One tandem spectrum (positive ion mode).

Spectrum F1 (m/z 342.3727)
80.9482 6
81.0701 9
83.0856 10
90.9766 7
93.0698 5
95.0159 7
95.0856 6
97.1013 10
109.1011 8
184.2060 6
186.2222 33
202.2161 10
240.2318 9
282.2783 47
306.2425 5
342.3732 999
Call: Best ion formula, uncertain: C22H48NO+. Observed at 599 s.
Peak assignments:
- 342.3732: C22H48NO+ (precursor)
- 202.2161: C12H28NO+
- 186.2222: C12H28N+
- 184.2060: C12H26N+
- 109.1011: C8H13+
- 97.1013: C7H13+
- 95.0856: C7H11+
- 83.0856: C6H11+
- 81.0701: C6H9+
Structure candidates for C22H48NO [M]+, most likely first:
- decyl-(2-hydroxydecyl)-dimethylazanium, CCCCCCCCCC[N+](C)(C)CC(O)CCCCCCCC, p=0.12
- something else, p=0.88

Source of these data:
Source given for the study: environmental samples
Instrument: Q Exactive
Preparation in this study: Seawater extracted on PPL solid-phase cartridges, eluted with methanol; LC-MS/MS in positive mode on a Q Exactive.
Method: positive mode
Material: seawater dissolved organic matter
Extract: PPL solid-phase extraction
Study: Marine DOM Hawaii K-Bay Survey
